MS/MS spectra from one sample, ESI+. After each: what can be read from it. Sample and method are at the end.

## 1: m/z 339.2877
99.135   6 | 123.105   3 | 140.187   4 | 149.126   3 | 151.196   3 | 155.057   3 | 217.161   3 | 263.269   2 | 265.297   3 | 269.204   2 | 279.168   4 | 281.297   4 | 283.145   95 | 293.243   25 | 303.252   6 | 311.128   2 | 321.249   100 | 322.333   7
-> Composition C21H39O3+; not identified further. A better scan would help confirm this. Much of the strong signal is not assigned to this ion. tR 1047 s.

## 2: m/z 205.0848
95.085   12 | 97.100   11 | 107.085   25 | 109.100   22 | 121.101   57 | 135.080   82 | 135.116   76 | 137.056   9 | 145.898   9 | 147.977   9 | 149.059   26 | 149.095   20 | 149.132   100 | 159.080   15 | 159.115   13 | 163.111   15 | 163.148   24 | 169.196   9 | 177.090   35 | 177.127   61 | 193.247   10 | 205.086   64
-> Composition C12H13O3+; not identified further. tR 1049 s.

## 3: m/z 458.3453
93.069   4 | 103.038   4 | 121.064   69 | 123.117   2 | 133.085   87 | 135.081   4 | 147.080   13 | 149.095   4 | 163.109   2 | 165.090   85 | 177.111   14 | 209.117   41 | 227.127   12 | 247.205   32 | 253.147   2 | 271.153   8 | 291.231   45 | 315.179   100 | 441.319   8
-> Tentatively CCCCCCC(C)(C)c1ccc(OCCOCCOCCOCCOCCO)cc1 or a related isomer (C25H44O6, [M+NH4]+). Class: Benzene and substituted derivatives. tR 1051 s.
Peaks:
  441.319 = C25H45O6+ (NH3 lost)
  315.179 = C16H27O6+ (C9H21N lost)
  271.153 = C14H23O5+ (C11H25NO lost)
  247.205 = C17H27O+
  227.127 = C12H19O4+
  209.117 = C12H17O3+
  165.090 = C10H13O2+
  149.095 = C10H13O+
  147.080 = C10H11O+
  121.064 = C8H9O+
  103.038 = C4H7O3+
Candidates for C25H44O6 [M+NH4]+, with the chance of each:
  CCCCCCC(C)(C)c1ccc(OCCOCCOCCOCCOCCO)cc1: 30%
  CCCCCCCCCc1ccc(OCCOCCOCCOCCOCCO)cc1: 11%
  CCCCCC(C)(CC)c1ccc(OCCOCCOCCOCCOCCO)cc1: 4%
  CCC(C)CCC(CC)c1ccc(OCCOCCOCCOCCOCCO)cc1: 4%
  something else: 51%

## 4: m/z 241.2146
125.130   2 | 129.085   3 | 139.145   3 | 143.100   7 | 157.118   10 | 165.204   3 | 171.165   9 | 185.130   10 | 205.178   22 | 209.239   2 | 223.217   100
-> Composition C15H29O2+; not identified further. A better scan would help confirm this. Much of the strong signal is not assigned to this ion. tR 1054 s.

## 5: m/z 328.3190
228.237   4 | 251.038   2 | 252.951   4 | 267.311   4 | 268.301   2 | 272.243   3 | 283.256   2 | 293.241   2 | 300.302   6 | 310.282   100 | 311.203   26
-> Ion formula probably C20H42NO2+. Much of the strong signal is not assigned to this ion. tR 1056 s.

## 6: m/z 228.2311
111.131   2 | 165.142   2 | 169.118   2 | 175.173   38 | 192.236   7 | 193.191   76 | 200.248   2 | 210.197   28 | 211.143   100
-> Composition C14H30NO+; not identified further. A better scan would help confirm this. tR 1058 s.

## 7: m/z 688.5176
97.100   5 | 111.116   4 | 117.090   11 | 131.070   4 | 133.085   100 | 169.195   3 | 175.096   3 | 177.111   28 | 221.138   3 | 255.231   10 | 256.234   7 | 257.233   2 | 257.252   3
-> Tentatively CCCCCCCCCCCCOCCOCCOCCOCCOCCOCCOCCOCCOCCOCCOCCO or a related isomer (C34H70O12, [M+NH4]+). Class: Organooxygen compounds. tR 1059 s.
Peaks:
  255.231 = C16H31O2+
  177.111 = C8H17O4+
  133.085 = C6H13O3+
  131.070 = C6H11O3+
  117.090 = C6H13O2+
  97.100 = C7H13+
Candidates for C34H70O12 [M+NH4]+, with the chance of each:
  CCCCCCCCCCCCOCCOCCOCCOCCOCCOCCOCCOCCOCCOCCOCCO: 68%
  something else: 32%

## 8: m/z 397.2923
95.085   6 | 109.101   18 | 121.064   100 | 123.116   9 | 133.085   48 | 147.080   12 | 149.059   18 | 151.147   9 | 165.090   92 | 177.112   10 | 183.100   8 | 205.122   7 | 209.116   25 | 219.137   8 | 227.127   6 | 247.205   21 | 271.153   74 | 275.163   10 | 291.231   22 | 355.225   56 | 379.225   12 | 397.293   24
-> Tentatively nonoxynol 4, CCCCCCCCCc1ccc(OCCOCCOCCOCCO)cc1 or a related isomer (C23H40O5, [M+H]+). tR 1060 s.
Peaks:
  397.293 = C23H41O5+ (precursor)
  291.231 = C19H31O2+ (C4H10O3 lost)
  271.153 = C14H23O5+ (C9H18 lost)
  247.205 = C17H27O+ (C6H14O4 lost)
  227.127 = C12H19O4+ (C11H22O lost)
  209.116 = C12H17O3+ (C11H24O2 lost)
  205.122 = C13H17O2+ (C10H24O3 lost)
  183.100 = C10H15O3+
  165.090 = C10H13O2+
  151.147 = C11H19+
  149.059 = C9H9O2+
  147.080 = C10H11O+
  123.116 = C9H15+
  121.064 = C8H9O+
  109.101 = C8H13+
  95.085 = C7H11+
Candidates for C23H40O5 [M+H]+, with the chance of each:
  nonoxynol 4, CCCCCCCCCc1ccc(OCCOCCOCCOCCO)cc1: 8%
  CCCCCCC(C)(C)c1ccc(OCCOCCOCCOCCO)cc1: 6%
  something else: 86%

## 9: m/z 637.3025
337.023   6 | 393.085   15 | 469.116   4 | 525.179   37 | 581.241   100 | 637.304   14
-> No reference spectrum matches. Tentative formulas, best first: C29H49O15+, score 0.85. Under C29H49O15+: fragment formulas: 581.241 C25H41O15+, 525.179 C21H33O15+, 469.116 C17H25O15+, 393.085 C11H21O15+, 337.023 C7H13O15+. Mass differences fit C4H8 to 581.241. tR 1064 s.

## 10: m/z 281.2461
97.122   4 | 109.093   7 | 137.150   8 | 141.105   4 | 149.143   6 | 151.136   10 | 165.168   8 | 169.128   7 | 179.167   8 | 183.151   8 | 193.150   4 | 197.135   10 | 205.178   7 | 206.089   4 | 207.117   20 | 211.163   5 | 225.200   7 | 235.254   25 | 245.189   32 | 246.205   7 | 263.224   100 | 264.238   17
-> Composition C18H33O2+; not identified further. A better scan would help confirm this. Much of the strong signal is not assigned to this ion. tR 1069 s.

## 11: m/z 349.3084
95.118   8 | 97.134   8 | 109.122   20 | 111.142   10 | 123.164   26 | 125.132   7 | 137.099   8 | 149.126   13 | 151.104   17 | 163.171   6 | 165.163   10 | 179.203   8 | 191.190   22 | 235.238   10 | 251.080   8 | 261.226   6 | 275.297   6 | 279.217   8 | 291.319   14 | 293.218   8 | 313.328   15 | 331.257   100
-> Composition C23H41O2+; not identified further. A better scan would help confirm this. Much of the strong signal is not assigned to this ion. tR 1071 s.

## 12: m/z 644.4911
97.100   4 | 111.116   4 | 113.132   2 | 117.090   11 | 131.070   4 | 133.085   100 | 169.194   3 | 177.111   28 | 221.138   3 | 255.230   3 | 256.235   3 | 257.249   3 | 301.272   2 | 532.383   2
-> Tentatively CCCCCCCCCCCCOCCOCCOCCOCCOCCOCCOCCOCCOCCOCCO or a related isomer (C32H66O11, [M+NH4]+). Class: Organooxygen compounds. tR 1074 s.
Peaks:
  177.111 = C8H17O4+
  133.085 = C6H13O3+
  131.070 = C6H11O3+
  117.090 = C6H13O2+
  97.100 = C7H13+
Candidates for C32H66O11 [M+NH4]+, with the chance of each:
  CCCCCCCCCCCCOCCOCCOCCOCCOCCOCCOCCOCCOCCOCCO: 70%
  something else: 30%

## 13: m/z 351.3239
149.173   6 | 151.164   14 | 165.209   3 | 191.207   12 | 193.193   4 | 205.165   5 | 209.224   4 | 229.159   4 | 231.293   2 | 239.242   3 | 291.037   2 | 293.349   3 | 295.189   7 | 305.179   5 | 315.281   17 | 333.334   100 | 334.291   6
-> Ion formula probably C23H43O2+. A better scan would help confirm this. Much of the strong signal is not assigned to this ion. tR 1078 s.

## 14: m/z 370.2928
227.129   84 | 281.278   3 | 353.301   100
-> Composition C21H40NO4+; not identified further. A better scan would help confirm this. Much of the strong signal is not assigned to this ion. tR 1081 s.

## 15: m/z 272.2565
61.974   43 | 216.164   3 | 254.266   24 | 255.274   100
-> Ion formula probably C16H34NO2+. Much of the strong signal is not assigned to this ion. tR 1085 s.

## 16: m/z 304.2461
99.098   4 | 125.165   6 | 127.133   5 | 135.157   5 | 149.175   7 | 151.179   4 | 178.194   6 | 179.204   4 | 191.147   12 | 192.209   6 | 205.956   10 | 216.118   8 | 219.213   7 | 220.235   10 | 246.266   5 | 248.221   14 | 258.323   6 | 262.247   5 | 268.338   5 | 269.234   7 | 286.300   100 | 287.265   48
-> Ion formula probably C16H34NO4+. A better scan would help confirm this. Much of the strong signal is not assigned to this ion. tR 1086 s.

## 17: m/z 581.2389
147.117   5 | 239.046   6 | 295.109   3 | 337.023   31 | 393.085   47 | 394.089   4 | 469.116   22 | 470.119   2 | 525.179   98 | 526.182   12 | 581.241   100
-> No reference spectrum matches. No confident formula. Mass differences fit C4H8 to 525.179. Fragments with one fitting formula: 147.117 C11H15+. tR 1089 s.

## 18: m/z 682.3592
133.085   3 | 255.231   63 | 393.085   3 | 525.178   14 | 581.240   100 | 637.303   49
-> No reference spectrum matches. Tentative formulas, best first: C31H56NO15+, score 0.46. Mass differences fit C2H7N to 637.303. tR 1090 s.

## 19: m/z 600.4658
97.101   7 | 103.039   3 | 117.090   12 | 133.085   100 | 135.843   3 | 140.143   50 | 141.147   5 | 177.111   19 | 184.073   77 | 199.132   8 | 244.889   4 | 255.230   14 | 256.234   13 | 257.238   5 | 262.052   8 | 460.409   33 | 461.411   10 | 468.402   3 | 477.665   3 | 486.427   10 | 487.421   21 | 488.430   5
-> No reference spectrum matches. No confident formula. Fragments with one fitting formula: 140.143 C9H18N+, 133.085 C6H13O3+, 117.090 C6H13O2+, 97.101 C7H13+. Commonly read as 133.085 (polyethylene glycol unit), though other structures fit. tR 1099 s.

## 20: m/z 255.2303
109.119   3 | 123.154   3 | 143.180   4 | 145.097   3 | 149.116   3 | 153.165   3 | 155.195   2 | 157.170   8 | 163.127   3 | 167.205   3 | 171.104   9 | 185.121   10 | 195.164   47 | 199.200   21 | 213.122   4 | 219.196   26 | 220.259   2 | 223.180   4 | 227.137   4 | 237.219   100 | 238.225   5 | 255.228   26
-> Ion formula probably C16H31O2+. tR 1114 s.

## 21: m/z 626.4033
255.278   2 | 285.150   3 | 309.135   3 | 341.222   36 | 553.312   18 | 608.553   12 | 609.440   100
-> Composition C37H56NO7+; not identified further. A better scan would help confirm this. Much of the strong signal is not assigned to this ion. tR 1116 s.

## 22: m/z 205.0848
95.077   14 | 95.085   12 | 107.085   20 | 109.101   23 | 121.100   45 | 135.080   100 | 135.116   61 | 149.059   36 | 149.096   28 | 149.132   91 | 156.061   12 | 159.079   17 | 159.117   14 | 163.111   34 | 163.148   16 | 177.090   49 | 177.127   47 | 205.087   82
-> Ion formula probably C12H13O3+. tR 1117 s.

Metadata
Source: Homo sapiens
MS platform: LTQ Orbitrap Velos
Run details: treatment: icMERS-CoV infection; material: primary human microvascular endothelial cells; extract: MPLEx chloroform phase (lipids); time: 36 h; method: lipidomics, positive mode, HSS T3 column, LTQ Orbitrap Velos
Data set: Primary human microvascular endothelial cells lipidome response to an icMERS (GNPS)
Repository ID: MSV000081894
